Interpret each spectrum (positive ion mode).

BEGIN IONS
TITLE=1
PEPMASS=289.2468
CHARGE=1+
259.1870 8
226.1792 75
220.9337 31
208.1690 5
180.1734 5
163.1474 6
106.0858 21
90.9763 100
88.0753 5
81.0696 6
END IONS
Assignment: Small ions: 106.0858 C4H12NO2+, 81.0696 C6H9+. Observed at 546 s.

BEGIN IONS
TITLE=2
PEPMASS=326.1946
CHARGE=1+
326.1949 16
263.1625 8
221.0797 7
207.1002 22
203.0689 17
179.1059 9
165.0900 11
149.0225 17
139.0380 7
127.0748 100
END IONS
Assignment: Ion C17H28NO5+, likely [M+NH4]+ of C17H24O5; structure open. Observed at 549 s.
Fragment ions: m/z 127.0748 C7H11O2+ (loss of C10H17NO3); m/z 139.0380 C7H7O3+ (loss of C10H21NO2); m/z 149.0225 C8H5O3+ (loss of C9H23NO2); m/z 165.0900 C10H13O2+ (loss of C7H15NO3); m/z 179.1059 C11H15O2+ (loss of C6H13NO3); m/z 207.1002 C12H15O3+ (loss of C5H13NO2); m/z 263.1625 C16H23O3+ (loss of CH5NO2); m/z 326.1949 precursor

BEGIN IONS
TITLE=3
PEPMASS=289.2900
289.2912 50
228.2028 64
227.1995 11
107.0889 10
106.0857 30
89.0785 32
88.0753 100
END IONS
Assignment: Small ions: 88.0753 C4H10NO+. Observed at 552 s.

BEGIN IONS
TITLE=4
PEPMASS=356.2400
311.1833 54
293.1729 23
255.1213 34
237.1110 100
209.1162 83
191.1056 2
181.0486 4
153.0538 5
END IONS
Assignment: Ion C19H34NO5+, likely [M+NH4]+ of C19H30O5; structure open. Observed at 552 s.
Fragment ions: m/z 153.0538 C8H9O3+; m/z 209.1162 C12H17O3+ (loss of C7H17NO2); m/z 255.1213 C13H19O5+ (loss of C6H15N); m/z 293.1729 C17H25O4+ (loss of C2H9NO); m/z 311.1833 C17H27O5+ (loss of C2H7N)

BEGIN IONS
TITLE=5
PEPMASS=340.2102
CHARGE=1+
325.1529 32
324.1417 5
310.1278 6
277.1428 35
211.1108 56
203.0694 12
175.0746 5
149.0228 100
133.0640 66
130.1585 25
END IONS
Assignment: Best ion formula, uncertain: C18H30NO5+. Observed at 555 s.
Fragment ions: m/z 133.0640 C9H9O+; m/z 149.0228 C8H5O3+ (loss of C10H25NO2); m/z 175.0746 C11H11O2+ (loss of C7H19NO3); m/z 211.1108 C15H15O+ (loss of C3H15NO4); m/z 277.1428 C16H21O4+ (loss of C2H9NO)

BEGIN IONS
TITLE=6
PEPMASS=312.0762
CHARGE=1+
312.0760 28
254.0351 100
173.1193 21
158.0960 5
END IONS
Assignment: Best ion formula, uncertain: C18H15ClNO2+. Observed at 563 s.
Fragment ions: m/z 158.0960 C11H12N+ (loss of C7H3ClO2); m/z 254.0351 C15H9ClNO+ (loss of C3H6O); m/z 312.0760 precursor

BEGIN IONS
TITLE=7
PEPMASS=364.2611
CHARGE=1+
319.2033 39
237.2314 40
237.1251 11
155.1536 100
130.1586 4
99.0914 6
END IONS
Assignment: Neutral losses: C2H7N to 319.2033. Small ions: 155.1536 C9H19N2+, 99.0914 C5H11N2+. Observed at 563 s.

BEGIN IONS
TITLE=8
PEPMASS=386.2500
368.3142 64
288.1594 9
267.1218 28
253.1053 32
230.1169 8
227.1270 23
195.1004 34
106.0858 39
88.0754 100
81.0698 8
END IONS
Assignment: Small ions: 106.0858 C4H12NO2+, 88.0754 C4H10NO+, 81.0698 C6H9+. Observed at 569 s.

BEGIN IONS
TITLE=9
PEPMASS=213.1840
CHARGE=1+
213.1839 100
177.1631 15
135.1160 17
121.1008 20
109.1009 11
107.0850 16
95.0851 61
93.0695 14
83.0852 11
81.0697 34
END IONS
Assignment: Ion C13H25O2+, likely [M+H]+ of C13H24O2; structure open. Observed at 571 s.
Fragment ions: m/z 81.0697 C6H9+ (loss of C7H16O2); m/z 83.0852 C6H11+ (loss of C7H14O2); m/z 93.0695 C7H9+ (loss of C6H16O2); m/z 95.0851 C7H11+ (loss of C6H14O2); m/z 107.0850 C8H11+ (loss of C5H14O2); m/z 109.1009 C8H13+ (loss of C5H12O2); m/z 135.1160 C10H15+ (loss of C3H10O2); m/z 177.1631 C13H21+ (loss of 2 H2O); m/z 213.1839 precursor

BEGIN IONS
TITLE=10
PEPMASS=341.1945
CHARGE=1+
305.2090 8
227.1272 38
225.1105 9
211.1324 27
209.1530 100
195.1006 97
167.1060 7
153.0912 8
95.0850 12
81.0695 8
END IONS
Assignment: Ion C18H29O6+, likely [M+H]+ of C18H28O6; structure open. Observed at 571 s.
Fragment ions: m/z 81.0695 C6H9+; m/z 95.0850 C7H11+; m/z 153.0912 C9H13O2+ (loss of C9H16O4); m/z 167.1060 C10H15O2+ (loss of C8H14O4); m/z 195.1006 C11H15O3+ (loss of C7H14O3); m/z 209.1530 C13H21O2+ (loss of C5H8O4); m/z 211.1324 C12H19O3+ (loss of C6H10O3); m/z 225.1105 C12H17O4+ (loss of C6H12O2); m/z 227.1272 C12H19O4+ (loss of C6H10O2)

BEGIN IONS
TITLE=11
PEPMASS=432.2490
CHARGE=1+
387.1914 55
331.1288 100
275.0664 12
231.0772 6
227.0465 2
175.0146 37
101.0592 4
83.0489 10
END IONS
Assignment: Neutral losses: C2H7N to 387.1914. Ranked ion formulas (unconfirmed): C21H39NO6P+ 0.57. Under C21H39NO6P+: main product ions: 387.1914 C19H32O6P+, 331.1288 C15H24O6P+, 275.0664 C11H16O6P+, 231.0772 C10H16O4P+, 175.0146 C6H8O4P+, 101.0592 C5H9O2+, 83.0489 C5H7O+. Observed at 571 s.

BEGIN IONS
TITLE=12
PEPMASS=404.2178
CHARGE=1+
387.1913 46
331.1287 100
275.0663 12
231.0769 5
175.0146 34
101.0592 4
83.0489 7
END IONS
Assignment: Reads as metal adduct ion. Observed at 572 s.

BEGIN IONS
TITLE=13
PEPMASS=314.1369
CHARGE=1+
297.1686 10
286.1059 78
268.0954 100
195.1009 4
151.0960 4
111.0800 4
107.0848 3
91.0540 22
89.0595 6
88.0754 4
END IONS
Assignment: Likely Coumarin 314, CCOC(=O)c1cc2cc3c4c(c2oc1=O)CCCN4CCC3 (C18H19NO4, [M+H]+). Class: Coumarins and derivatives. Observed at 573 s.
Possible structures for C18H19NO4 [M+H]+ (probability): Coumarin 314, CCOC(=O)c1cc2cc3c4c(c2oc1=O)CCCN4CCC3: 83%; not listed: 17%
Fragment ions: m/z 88.0754 C4H10NO+; m/z 91.0540 C7H7+ benzyl/tropylium; m/z 268.0954 C16H14NO3+ (loss of C2H6O); m/z 286.1059 C16H16NO4+ (loss of C2H4)

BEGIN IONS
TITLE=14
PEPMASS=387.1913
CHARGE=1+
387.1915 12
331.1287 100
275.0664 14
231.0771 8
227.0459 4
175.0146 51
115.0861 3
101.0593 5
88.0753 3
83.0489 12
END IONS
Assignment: Best ion formula, uncertain: C21H27N2O5+. Observed at 573 s.

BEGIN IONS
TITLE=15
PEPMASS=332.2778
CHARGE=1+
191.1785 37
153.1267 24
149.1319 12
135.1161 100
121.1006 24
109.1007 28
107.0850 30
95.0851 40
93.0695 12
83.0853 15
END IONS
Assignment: Ion C18H38NO4+, likely [M+NH4]+ of C18H34O4; structure open. Observed at 574 s.
Possible structures for C18H34O4 [M+NH4]+ (probability): CC(C)CC(C)(C#CC(C)(CC(C)C)OCCO)OCCO: 29%; not listed: 71%
Fragment ions: m/z 83.0853 C6H11+; m/z 93.0695 C7H9+; m/z 95.0851 C7H11+; m/z 107.0850 C8H11+; m/z 109.1007 C8H13+; m/z 121.1006 C9H13+; m/z 135.1161 C10H15+ (loss of C8H23NO4); m/z 149.1319 C11H17+ (loss of C7H21NO4); m/z 153.1267 C10H17O+ (loss of C8H21NO3)

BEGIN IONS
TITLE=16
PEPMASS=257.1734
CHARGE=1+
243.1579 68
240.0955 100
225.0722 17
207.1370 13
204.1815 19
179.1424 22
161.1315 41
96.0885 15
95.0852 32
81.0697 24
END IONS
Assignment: Best ion formula, uncertain: C14H25O4+. This ion alone may not settle the call. Observed at 576 s.
Fragment ions: m/z 81.0697 C6H9+ (loss of C8H16O4); m/z 95.0852 C7H11+ (loss of C7H14O4); m/z 161.1315 C12H17+ (loss of C2H8O4); m/z 179.1424 C12H19O+ (loss of C2H6O3); m/z 207.1370 C13H19O2+ (loss of CH6O2); m/z 243.1579 C13H23O4+ (loss of CH2)

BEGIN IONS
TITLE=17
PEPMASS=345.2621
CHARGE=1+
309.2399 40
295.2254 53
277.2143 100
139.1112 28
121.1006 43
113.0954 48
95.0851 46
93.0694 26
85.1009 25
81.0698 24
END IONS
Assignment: A weak lead: FA 18:1;O3 methyl ester, C19H36O5, [M+H]+. Observed at 577 s.
Fragment ions: m/z 81.0698 C6H9+; m/z 85.1009 C6H13+; m/z 93.0694 C7H9+; m/z 95.0851 C7H11+; m/z 113.0954 C7H13O+; m/z 121.1006 C9H13+; m/z 139.1112 C9H15O+; m/z 277.2143 C18H29O2+ (loss of CH8O3); m/z 295.2254 C18H31O3+ (loss of CH6O2)

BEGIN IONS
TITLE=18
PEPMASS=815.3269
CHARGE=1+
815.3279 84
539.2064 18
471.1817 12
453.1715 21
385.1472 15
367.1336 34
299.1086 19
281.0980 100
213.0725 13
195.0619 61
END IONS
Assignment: Likely CC(O)CC(=O)OC(C)CC(=O)OC(C)CC(=O)OC(C)CC(=O)OC(C)CC(=O)OC(C)CC(=O)OC(C)CC(=O)OC(C)CC(=O)OC(C)CC(=O)O (C36H56O19, [M+Na]+). Class: Carboxylic acids and derivatives. Observed at 578 s.
Possible structures for C36H56O19 [M+Na]+ (probability): CC(O)CC(=O)OC(C)CC(=O)OC(C)CC(=O)OC(C)CC(=O)OC(C)CC(=O)OC(C)CC(=O)OC(C)CC(=O)OC(C)CC(=O)OC(C)CC(=O)O: 78%; not listed: 22%
Fragment ions: m/z 195.0619 C8H12NaO4+; m/z 213.0725 C8H14NaO5+; m/z 281.0980 C12H18NaO6+; m/z 299.1086 C12H20NaO7+; m/z 385.1472 C18H25O9+; m/z 453.1715 C20H30NaO10+; m/z 471.1817 C20H32NaO11+; m/z 539.2064 C24H36NaO12+; m/z 815.3279 precursor

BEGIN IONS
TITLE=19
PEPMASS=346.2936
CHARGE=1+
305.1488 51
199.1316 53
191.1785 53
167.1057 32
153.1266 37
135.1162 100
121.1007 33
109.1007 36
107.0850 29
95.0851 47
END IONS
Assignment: Composition C19H40NO4+; not identified further. This scan alone may not settle the call. Observed at 578 s.
Fragment ions: m/z 95.0851 C7H11+; m/z 107.0850 C8H11+; m/z 109.1007 C8H13+; m/z 121.1007 C9H13+; m/z 135.1162 C10H15+; m/z 153.1266 C10H17O+ (loss of C9H23NO3); m/z 167.1057 C10H15O2+ (loss of C9H25NO2)

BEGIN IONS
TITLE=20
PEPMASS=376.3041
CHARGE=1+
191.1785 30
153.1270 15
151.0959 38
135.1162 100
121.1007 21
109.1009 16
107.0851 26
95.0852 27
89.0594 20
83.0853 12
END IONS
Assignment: Ion C20H42NO5+, likely [M+NH4]+ of C20H38O5; structure open. Observed at 579 s.
Fragment ions: m/z 83.0853 C6H11+; m/z 95.0852 C7H11+; m/z 107.0851 C8H11+; m/z 109.1009 C8H13+; m/z 121.1007 C9H13+; m/z 135.1162 C10H15+; m/z 151.0959 C6H15O4+; m/z 153.1270 C10H17O+; m/z 191.1785 C14H23+ (loss of C6H19NO5)

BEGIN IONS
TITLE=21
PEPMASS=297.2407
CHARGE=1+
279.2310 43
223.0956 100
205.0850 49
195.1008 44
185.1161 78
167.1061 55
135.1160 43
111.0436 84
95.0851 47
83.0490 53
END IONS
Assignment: Composition C18H33O3+; not identified further. This scan alone may not settle the call. Observed at 579 s.
Fragment ions: m/z 83.0490 C5H7O+; m/z 95.0851 C7H11+; m/z 111.0436 C6H7O2+ (loss of C12H26O); m/z 135.1160 C10H15+ (loss of C8H18O3); m/z 167.1061 C10H15O2+ (loss of C8H18O); m/z 185.1161 C10H17O3+ (loss of C8H16); m/z 279.2310 C18H31O2+ (loss of H2O)

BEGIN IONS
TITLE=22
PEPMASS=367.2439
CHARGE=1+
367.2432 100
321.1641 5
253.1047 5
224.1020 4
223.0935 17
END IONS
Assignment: Best ion formula, uncertain: C19H36NaO5+. Observed at 580 s.
Possible structures for C19H36O5 [M+Na]+ (probability): bempedoic acid, CC(C)(CCCCCC(O)CCCCCC(C)(C)C(=O)O)C(=O)O: 37%; not listed: 63%
Fragment ions: m/z 223.0935 C10H16NaO4+ (loss of C9H20O); m/z 367.2432 precursor

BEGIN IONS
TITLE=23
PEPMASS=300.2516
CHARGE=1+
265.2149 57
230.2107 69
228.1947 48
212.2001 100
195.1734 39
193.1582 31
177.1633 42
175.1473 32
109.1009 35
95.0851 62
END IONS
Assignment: Best ion formula, uncertain: C17H34NO3+. Observed at 581 s.
Fragment ions: m/z 95.0851 C7H11+; m/z 109.1009 C8H13+ (loss of C9H21NO3); m/z 195.1734 C13H23O+ (loss of C4H11NO2); m/z 212.2001 C13H26NO+ (loss of C4H8O2); m/z 228.1947 C13H26NO2+ (loss of C4H8O); m/z 230.2107 C13H28NO2+ (loss of C4H6O); m/z 265.2149 C17H29O2+ (loss of H2O + NH3)

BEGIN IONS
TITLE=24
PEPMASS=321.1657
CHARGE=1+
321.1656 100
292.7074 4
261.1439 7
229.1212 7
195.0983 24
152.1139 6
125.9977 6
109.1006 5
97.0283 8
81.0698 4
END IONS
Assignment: Best ion formula, uncertain: C16H26NaO5+. Observed at 581 s.
Fragment ions: m/z 81.0698 C6H9+; m/z 97.0283 C5H5O2+; m/z 109.1006 C8H13+; m/z 195.0983 C9H16NaO3+ (loss of C7H10O2); m/z 229.1212 C15H17O2+ (loss of CH9NaO3); m/z 321.1656 precursor

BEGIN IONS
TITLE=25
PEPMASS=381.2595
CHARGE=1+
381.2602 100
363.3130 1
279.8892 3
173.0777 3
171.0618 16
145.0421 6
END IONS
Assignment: Ion C20H38NaO5+, likely [M+Na]+ of C20H38O5; structure open. This ion alone may not settle the call. Observed at 581 s.
Fragment ions: m/z 171.0618 C6H12NaO4+; m/z 173.0777 C6H14NaO4+; m/z 381.2602 precursor

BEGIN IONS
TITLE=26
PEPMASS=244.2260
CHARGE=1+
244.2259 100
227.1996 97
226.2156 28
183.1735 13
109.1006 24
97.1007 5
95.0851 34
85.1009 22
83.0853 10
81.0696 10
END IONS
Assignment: [M+H]+ of C14H29NO2; a weak lead is N-lauroylethanolamine, CCCCCCCCCCCC(=O)NCCO or something close to it. Class: Organonitrogen compounds. Observed at 587 s.
Possible structures for C14H29NO2 [M+H]+ (probability): N-lauroylethanolamine, CCCCCCCCCCCC(=O)NCCO: 52%; N-(3-hydroxypropyl)undecanamide, CCCCCCCCCCC(=O)NCCCO: 11%; 2-aminoethyl dodecanoate, CCCCCCCCCCCC(=O)OCCN: 5%; not listed: 32%
Fragment ions: m/z 81.0696 C6H9+ (loss of C8H21NO2); m/z 83.0853 C6H11+ (loss of C8H19NO2); m/z 85.1009 C6H13+ (loss of C8H17NO2); m/z 95.0851 C7H11+ (loss of C7H19NO2); m/z 97.1007 C7H13+ (loss of C7H17NO2); m/z 109.1006 C8H13+ (loss of C6H17NO2); m/z 183.1735 C12H23O+ (loss of C2H7NO); m/z 226.2156 C14H28NO+ (loss of H2O); m/z 227.1996 C14H27O2+ (loss of NH3); m/z 244.2259 precursor

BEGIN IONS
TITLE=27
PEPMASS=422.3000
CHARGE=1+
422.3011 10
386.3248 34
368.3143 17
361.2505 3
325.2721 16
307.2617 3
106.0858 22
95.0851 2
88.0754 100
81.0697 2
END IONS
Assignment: Small ions: 106.0858 C4H12NO2+, 88.0754 C4H10NO+. Observed at 589 s.

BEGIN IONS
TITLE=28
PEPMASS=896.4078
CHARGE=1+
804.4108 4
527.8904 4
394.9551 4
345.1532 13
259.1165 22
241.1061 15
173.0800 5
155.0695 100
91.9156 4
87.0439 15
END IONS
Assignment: Likely CC(O)CC(=O)OC(C)CC(=O)OC(C)CC(=O)OC(C)CC(=O)OC(C)CC(=O)OC(C)CC(=O)OC(C)CC(=O)OC(C)CC(=O)OC(C)CC(=O)OC(C)CC(=O)O (C40H62O21, [M+NH4]+). Class: Carboxylic acids and derivatives. Observed at 589 s.
Possible structures for C40H62O21 [M+NH4]+ (probability): CC(O)CC(=O)OC(C)CC(=O)OC(C)CC(=O)OC(C)CC(=O)OC(C)CC(=O)OC(C)CC(=O)OC(C)CC(=O)OC(C)CC(=O)OC(C)CC(=O)OC(C)CC(=O)O: 70%; not listed: 30%
Fragment ions: m/z 87.0439 C4H7O2+; m/z 155.0695 C8H11O3+; m/z 173.0800 C8H13O4+; m/z 241.1061 C12H17O5+; m/z 259.1165 C12H19O6+; m/z 345.1532 C16H25O8+; m/z 394.9551 C7H7O19+

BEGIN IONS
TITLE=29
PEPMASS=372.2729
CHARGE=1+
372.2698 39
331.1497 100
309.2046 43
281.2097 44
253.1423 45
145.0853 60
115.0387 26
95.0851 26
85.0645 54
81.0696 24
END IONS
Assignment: Best ion formula, uncertain: C20H38NO5+. Observed at 591 s.
Fragment ions: m/z 81.0696 C6H9+; m/z 85.0645 C5H9O+; m/z 95.0851 C7H11+; m/z 115.0387 C5H7O3+; m/z 145.0853 C7H13O3+; m/z 281.2097 C17H29O3+ (loss of C3H9NO2); m/z 309.2046 C18H29O4+ (loss of C2H9NO); m/z 372.2698 precursor

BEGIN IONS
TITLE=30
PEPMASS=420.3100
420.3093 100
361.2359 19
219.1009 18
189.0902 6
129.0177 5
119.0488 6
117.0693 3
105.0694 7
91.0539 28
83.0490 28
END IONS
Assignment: Neutral losses: C3H9N to 361.2359. Ranked ion formulas (unconfirmed): C25H42NO4+ 0.54. Under C25H42NO4+: peaks explained: 361.2359 C22H33O4+, 219.1009 C13H15O3+, 189.0902 C12H13O2+, 129.0177 C5H5O4+, 119.0488 C8H7O+, 117.0693 C9H9+, 105.0694 C8H9+, 91.0539 C7H7+, 83.0490 C5H7O+. Observed at 592 s.

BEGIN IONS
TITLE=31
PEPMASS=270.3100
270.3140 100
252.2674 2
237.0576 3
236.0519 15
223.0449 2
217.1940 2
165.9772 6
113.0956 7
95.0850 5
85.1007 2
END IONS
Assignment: Unassigned. Observed at 593 s.

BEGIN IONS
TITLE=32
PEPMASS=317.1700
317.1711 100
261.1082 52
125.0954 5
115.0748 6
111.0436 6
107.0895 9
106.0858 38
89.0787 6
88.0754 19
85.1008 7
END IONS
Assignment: Best ion formula, uncertain: C17H26NaO4+. This ion alone may not settle the call. Observed at 594 s.
Fragment ions: m/z 85.1008 C6H13+; m/z 111.0436 C6H7O2+; m/z 115.0748 C6H11O2+; m/z 125.0954 C8H13O+ (loss of C9H13NaO3); m/z 261.1082 C13H18NaO4+ (loss of C4H8); m/z 317.1711 precursor

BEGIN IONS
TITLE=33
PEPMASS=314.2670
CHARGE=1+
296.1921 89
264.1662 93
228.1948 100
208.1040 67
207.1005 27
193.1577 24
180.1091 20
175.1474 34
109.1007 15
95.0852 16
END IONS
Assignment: Small ions: 109.1007 C8H13+, 95.0852 C7H11+. Observed at 596 s.

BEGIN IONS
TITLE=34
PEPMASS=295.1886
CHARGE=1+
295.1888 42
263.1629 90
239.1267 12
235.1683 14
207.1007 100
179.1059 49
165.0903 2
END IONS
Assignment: Ion C17H27O4+, likely [M+H]+ of C17H26O4; structure open. Observed at 596 s.
Fragment ions: m/z 179.1059 C11H15O2+ (loss of C6H12O2); m/z 207.1007 C12H15O3+ (loss of C5H12O); m/z 235.1683 C15H23O2+ (loss of C2H4O2); m/z 239.1267 C13H19O4+ (loss of C4H8); m/z 263.1629 C16H23O3+ (loss of CH4O); m/z 295.1888 precursor

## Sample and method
Instrument: Q Exactive
Method: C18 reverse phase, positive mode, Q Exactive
Run type: blank
Title: Soil DOM
